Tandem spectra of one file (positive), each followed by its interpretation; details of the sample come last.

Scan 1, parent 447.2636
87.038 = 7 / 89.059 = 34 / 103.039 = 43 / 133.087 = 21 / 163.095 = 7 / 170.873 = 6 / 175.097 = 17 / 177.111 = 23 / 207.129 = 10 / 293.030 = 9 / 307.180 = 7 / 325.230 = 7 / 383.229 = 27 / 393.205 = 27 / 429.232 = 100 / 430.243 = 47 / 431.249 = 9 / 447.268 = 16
Small ions: 103.039 C4H7O3+, 89.059 C4H9O2+. Observed at 2.6 min.

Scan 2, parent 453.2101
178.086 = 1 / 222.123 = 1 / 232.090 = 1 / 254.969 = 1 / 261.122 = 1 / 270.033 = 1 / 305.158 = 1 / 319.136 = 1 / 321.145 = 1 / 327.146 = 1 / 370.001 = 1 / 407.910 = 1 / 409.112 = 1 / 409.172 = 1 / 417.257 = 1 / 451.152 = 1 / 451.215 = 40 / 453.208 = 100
The ion is C18H38KO10+. This ion alone may not settle the call. Observed at 2.6 min.

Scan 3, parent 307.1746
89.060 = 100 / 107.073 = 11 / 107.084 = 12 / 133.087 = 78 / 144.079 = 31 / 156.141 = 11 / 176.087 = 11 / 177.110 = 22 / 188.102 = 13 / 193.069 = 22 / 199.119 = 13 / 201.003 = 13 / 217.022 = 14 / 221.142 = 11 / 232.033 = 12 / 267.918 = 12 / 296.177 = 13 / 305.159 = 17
Ranked ion formulas (unconfirmed): C14H27O7+ (38% of fragment height). Small ions: 133.087 C6H13O3+, 89.060 C4H9O2+. Observed at 3.0 min.

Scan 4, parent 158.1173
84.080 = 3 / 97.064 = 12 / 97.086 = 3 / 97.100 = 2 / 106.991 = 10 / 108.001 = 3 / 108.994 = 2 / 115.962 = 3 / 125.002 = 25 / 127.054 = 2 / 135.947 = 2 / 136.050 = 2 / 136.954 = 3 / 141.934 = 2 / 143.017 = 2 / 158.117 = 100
Fragment formulas: 97.064 C6H9O+, 84.080 C5H10N+. Best ion formula, uncertain: C8H16NO2+. Observed at 2.2 min.

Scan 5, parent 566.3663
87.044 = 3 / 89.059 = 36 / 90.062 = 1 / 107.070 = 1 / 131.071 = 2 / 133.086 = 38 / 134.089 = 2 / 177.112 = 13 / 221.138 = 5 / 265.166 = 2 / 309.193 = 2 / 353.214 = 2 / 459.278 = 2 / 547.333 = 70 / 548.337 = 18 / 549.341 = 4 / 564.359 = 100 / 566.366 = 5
Small ions: 133.086 C6H13O3+, 89.059 C4H9O2+. Observed at 2.9 min.

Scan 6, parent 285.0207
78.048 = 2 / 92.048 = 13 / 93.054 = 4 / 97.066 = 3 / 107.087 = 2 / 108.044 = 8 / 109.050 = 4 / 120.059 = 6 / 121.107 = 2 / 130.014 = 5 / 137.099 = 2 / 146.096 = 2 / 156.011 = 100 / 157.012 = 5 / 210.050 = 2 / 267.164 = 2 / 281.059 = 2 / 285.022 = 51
[M+H]+ of C10H9ClN4O2S; probably Sulfachloropyridazine, Nc1ccc(S(=O)(=O)Nc2ccc(Cl)nn2)cc1 or a near isomer. A better scan would help confirm this. Observed at 2.7 min.
Possible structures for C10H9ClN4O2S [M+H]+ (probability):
- 0.30 Sulfaclozine, Nc1ccc(S(=O)(=O)Nc2cncc(Cl)n2)cc1
- 0.23 Sulfachloropyridazine, Nc1ccc(S(=O)(=O)Nc2ccc(Cl)nn2)cc1
- 0.03 sulfachlorpyrazine, Nc1ccc(S(=O)(=O)Nc2cnc(Cl)cn2)cc1
- 0.44 none of these

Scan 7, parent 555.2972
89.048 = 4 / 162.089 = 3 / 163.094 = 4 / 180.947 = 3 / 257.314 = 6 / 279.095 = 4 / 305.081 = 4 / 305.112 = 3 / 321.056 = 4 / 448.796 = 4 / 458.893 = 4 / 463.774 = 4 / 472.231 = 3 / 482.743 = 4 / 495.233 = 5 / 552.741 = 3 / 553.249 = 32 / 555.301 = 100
Best ion formula, uncertain: C23H48NaO13+. This ion alone may not settle the call. Observed at 2.8 min.

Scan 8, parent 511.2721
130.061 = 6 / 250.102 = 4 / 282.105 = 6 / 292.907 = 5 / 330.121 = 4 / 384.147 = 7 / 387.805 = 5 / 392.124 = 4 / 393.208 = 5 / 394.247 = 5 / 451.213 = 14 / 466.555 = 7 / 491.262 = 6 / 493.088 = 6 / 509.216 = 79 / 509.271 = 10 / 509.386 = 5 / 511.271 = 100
The ion is C21H44NaO12+. This ion alone may not settle the call. Observed at 2.8 min.

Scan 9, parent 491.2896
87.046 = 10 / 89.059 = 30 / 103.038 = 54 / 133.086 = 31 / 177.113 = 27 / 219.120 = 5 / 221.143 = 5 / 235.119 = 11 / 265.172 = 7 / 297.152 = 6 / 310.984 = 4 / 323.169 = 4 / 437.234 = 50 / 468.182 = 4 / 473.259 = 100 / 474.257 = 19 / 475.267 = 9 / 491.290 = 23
Best ion formula, uncertain: C28H44O5P+. The call may need more than this one scan. Observed at 2.7 min.

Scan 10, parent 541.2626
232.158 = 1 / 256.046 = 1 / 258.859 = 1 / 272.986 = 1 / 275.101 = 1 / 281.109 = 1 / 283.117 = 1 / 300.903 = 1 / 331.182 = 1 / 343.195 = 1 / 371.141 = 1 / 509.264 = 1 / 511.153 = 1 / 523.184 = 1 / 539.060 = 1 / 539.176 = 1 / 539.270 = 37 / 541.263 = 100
Best ion formula, uncertain: C22H46KO12+. This ion alone may not settle the call. Observed at 2.8 min.

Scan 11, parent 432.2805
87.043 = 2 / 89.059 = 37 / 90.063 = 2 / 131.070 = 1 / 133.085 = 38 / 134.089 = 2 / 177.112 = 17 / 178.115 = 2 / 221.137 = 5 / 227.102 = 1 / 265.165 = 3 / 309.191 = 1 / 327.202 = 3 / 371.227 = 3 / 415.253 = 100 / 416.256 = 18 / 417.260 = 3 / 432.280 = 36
Main product ions: 415.253 C18H39O10+, 221.137 C10H21O5+, 177.112 C8H17O4+, 133.085 C6H13O3+, 89.059 C4H9O2+. [M+NH4]+ of C18H38O10, probably Nonaethylene glycol, OCCOCCOCCOCCOCCOCCOCCOCCOCCO. Observed at 2.6 min.
Possible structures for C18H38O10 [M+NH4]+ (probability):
- 0.87 Nonaethylene glycol, OCCOCCOCCOCCOCCOCCOCCOCCOCCO
- 0.13 none of these

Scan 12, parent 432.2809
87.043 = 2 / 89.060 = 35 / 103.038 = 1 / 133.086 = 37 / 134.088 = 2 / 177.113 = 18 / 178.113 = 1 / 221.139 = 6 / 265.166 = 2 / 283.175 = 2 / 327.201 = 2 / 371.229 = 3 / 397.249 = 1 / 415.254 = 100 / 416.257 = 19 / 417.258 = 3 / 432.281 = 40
Assigned ions: 415.254 C18H39O10+, 133.086 C6H13O3+, 89.060 C4H9O2+. [M+NH4]+ of C18H38O10, probably Nonaethylene glycol, OCCOCCOCCOCCOCCOCCOCCOCCOCCO. Observed at 2.6 min.
Possible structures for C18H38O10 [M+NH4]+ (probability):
- 0.87 Nonaethylene glycol, OCCOCCOCCOCCOCCOCCOCCOCCOCCO
- 0.13 none of these

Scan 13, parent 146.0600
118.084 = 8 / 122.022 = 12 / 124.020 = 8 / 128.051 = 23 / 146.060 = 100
Best ion formula, uncertain: C9H8NO+. Observed at 2.7 min.

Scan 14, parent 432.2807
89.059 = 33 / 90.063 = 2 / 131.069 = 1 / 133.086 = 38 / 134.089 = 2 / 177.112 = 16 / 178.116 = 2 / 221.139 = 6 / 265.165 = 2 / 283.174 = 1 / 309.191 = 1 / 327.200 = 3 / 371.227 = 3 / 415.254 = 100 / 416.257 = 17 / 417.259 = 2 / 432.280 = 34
Main product ions: 415.254 C18H39O10+, 177.112 C8H17O4+, 133.086 C6H13O3+, 89.059 C4H9O2+. [M+NH4]+ of C18H38O10, probably Nonaethylene glycol, OCCOCCOCCOCCOCCOCCOCCOCCOCCO. Observed at 2.6 min.
Possible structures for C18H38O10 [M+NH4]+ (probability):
- 0.87 Nonaethylene glycol, OCCOCCOCCOCCOCCOCCOCCOCCOCCO
- 0.13 none of these

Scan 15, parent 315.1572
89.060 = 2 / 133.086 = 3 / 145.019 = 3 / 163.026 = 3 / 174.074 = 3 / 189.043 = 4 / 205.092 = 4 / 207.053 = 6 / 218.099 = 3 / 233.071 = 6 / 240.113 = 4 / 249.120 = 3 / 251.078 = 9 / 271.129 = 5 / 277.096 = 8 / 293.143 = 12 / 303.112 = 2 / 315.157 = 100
Best ion formula, uncertain: C19H23O4+. A better scan would help confirm this. Observed at 2.9 min.

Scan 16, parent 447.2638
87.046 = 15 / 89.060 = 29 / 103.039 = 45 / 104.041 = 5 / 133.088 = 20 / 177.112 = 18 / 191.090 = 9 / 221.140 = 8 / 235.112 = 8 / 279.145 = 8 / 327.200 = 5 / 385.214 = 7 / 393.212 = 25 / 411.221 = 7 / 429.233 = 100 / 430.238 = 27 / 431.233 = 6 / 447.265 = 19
Small ions: 103.039 C4H7O3+, 89.060 C4H9O2+. Observed at 2.6 min.

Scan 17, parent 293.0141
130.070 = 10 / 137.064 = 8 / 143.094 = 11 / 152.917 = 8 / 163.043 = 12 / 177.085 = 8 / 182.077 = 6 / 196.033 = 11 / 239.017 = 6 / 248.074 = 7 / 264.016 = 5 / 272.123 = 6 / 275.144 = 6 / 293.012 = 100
The ion is C9H10N4NaO2S2+. This ion alone may not settle the call. Observed at 2.5 min.

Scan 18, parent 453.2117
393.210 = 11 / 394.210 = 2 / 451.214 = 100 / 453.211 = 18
Best ion formula, uncertain: C18H38KO10+. This ion alone may not settle the call. Much of the strong signal is not assigned to this ion. Observed at 2.6 min.

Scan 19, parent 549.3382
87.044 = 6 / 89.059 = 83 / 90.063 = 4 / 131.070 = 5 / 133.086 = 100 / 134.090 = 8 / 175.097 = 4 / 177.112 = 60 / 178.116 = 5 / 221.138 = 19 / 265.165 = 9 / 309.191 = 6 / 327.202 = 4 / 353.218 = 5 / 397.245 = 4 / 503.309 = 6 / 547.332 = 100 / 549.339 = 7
Small ions: 89.059 C4H9O2+, 87.044 C4H7O2+. Observed at 2.9 min.

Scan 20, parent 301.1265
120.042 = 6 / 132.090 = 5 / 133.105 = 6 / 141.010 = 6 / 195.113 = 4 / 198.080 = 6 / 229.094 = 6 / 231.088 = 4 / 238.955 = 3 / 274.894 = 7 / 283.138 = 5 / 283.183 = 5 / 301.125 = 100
Best ion formula, uncertain: C12H22NaO7+. This ion alone may not settle the call. Observed at 2.4 min.

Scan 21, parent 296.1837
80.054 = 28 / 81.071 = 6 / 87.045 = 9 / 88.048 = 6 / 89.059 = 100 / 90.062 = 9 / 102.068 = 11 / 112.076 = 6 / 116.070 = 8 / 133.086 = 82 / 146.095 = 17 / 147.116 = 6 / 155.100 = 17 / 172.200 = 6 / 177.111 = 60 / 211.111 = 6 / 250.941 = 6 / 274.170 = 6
Best ion formula, uncertain: C16H26NO4+. A better scan would help confirm this. Observed at 3.0 min.

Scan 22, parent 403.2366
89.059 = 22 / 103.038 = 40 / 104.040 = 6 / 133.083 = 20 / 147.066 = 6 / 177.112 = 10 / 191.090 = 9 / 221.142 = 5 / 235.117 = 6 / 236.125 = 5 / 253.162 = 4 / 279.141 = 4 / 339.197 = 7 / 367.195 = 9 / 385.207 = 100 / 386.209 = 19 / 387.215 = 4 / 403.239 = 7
Probably not a sample metabolite as such: magnesium adduct ion, MgC14H36N4O6Na+. Observed at 2.5 min.

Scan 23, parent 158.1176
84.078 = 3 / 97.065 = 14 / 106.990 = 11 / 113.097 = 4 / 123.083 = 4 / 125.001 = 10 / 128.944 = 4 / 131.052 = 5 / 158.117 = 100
The ion is C8H16NO2+. A better scan would help confirm this. Observed at 2.2 min.

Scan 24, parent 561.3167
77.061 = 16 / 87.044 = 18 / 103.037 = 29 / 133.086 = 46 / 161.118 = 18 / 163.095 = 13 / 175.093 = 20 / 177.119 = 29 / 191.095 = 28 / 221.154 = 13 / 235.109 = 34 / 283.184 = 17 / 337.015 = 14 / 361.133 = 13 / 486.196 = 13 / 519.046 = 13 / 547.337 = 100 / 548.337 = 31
Small ions: 161.118 C8H17O3+, 133.086 C6H13O3+, 87.044 C4H7O2+. Observed at 2.9 min.

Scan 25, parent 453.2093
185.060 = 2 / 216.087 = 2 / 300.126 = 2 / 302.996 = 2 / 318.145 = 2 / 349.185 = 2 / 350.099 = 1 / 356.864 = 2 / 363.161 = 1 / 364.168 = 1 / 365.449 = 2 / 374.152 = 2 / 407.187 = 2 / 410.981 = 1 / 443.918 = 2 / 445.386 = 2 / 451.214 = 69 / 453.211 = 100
The ion is C18H38KO10+. This ion alone may not settle the call. Observed at 2.6 min.

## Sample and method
Sample origin: Homo sapiens
MS platform: maXis
Study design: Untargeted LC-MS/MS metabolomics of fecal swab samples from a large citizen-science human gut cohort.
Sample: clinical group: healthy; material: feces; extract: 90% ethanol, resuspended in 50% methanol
Study: AmericanGut3K dataset
Accession: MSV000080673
